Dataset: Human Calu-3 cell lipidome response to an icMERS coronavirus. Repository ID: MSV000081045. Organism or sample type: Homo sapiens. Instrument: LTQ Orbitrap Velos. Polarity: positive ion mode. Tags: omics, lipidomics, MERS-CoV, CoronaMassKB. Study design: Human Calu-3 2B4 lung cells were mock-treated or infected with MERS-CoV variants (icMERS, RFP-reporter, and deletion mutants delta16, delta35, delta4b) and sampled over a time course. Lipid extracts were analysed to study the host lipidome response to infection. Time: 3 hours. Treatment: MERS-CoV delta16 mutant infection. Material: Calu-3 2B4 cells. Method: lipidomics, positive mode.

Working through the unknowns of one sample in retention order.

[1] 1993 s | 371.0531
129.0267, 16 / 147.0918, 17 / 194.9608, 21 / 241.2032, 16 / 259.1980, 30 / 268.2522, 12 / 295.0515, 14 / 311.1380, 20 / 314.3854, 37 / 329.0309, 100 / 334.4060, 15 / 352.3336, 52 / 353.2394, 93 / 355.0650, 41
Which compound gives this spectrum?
Likely metal adduct ion. A better scan would help confirm this. Estimated probability 0.76.

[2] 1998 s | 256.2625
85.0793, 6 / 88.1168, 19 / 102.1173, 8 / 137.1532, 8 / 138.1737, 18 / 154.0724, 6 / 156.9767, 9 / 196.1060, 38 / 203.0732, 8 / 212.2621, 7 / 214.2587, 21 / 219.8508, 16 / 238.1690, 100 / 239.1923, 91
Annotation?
Ion formula probably C16H34NO+. Much of the strong signal is not assigned to this ion.

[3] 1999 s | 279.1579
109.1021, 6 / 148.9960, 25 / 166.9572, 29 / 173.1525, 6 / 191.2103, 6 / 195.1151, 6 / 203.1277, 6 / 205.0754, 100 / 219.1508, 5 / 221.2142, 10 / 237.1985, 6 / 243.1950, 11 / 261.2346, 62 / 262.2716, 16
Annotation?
The ion is C16H23O4+. A better scan would help confirm this. Much of the strong signal is not assigned to this ion.

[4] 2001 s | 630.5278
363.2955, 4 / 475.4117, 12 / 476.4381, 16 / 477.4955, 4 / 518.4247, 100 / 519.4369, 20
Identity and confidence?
Likely inorganic or metal-containing ion. A better scan would help confirm this. Estimated probability 0.77.

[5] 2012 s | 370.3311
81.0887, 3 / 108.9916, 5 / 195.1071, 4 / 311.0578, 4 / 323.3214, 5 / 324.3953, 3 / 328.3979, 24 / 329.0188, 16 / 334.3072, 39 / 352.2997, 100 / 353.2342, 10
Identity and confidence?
Ion formula probably C22H44NO3+. A better scan would help confirm this.

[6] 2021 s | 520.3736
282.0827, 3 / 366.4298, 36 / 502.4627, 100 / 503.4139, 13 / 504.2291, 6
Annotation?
The ion is C27H55NO6P+. A better scan would help confirm this. Much of the strong signal is not assigned to this ion.

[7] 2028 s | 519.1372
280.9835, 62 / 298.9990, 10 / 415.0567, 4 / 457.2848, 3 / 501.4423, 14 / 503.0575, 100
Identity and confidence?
Likely siloxane background ion. A better scan would help confirm this. Estimated probability 0.89.

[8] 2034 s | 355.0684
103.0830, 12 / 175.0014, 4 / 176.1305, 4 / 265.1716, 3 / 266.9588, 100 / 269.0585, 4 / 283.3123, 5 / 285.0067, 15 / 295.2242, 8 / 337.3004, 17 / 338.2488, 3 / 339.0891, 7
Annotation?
Likely siloxane background ion. A better scan would help confirm this. Estimated probability 0.93.
